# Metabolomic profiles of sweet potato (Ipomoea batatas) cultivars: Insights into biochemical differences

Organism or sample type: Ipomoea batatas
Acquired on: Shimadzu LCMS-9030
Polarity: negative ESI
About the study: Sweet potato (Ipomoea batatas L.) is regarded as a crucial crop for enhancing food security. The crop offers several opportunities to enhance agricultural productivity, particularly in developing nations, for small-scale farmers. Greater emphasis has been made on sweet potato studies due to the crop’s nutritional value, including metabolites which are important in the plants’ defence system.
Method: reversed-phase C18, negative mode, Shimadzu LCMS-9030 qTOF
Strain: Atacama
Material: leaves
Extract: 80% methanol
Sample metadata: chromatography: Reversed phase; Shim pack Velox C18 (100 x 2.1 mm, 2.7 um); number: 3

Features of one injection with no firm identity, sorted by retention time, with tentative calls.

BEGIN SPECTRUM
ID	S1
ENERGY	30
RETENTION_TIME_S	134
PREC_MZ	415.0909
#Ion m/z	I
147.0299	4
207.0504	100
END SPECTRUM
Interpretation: Ion formula C17H19O12-; adduct and structure open. This ion alone may not settle the call. Estimated probability 0.96.

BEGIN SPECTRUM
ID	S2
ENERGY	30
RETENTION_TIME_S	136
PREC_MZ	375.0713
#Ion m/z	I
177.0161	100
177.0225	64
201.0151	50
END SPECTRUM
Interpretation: Ion formula C16H16NaO9-; adduct and structure open. This ion alone may not settle the call.

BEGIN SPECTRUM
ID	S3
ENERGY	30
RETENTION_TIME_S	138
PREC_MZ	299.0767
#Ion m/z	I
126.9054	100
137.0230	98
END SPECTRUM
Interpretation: Ion formula probably C13H15O8-. A better scan would help confirm this. Much of the strong signal is not assigned to this ion.

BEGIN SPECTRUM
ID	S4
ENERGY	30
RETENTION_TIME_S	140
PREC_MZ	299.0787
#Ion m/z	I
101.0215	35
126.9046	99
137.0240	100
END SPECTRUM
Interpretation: Ion formula probably C13H15O8-. Much of the strong signal is not assigned to this ion.

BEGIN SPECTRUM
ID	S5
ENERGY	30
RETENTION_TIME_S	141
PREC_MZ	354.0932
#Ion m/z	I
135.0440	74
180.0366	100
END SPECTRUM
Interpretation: Ion formula probably C16H17O9-. The selected precursor is its M+1 isotope peak.

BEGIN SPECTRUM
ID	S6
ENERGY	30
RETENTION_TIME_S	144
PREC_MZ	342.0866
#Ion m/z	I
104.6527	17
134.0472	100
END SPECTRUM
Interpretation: Ion formula probably C12H16N5O5S-. A better scan would help confirm this. Estimated probability 0.74.

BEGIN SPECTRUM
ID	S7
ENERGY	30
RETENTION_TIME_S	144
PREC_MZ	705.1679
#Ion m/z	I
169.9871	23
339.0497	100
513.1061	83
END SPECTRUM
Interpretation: Ion formula probably C32H33O18-. A better scan would help confirm this. Estimated probability 0.69.
Ranked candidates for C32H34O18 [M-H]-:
  O=C(OC1CC(O)(C(=O)O)CC(O)C1O)C1=Cc2cc(O)c(O)cc2C(c2ccc(O)c(O)c2)C1C(=O)OC1CC(O)(C(=O)O)CC(O)C1O 0.25
  not listed 0.75

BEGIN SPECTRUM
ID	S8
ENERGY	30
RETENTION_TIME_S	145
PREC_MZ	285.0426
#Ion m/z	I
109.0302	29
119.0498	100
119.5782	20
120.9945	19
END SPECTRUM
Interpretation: Ion formula C15H9O6-; adduct and structure open. Possibly formed in the source.
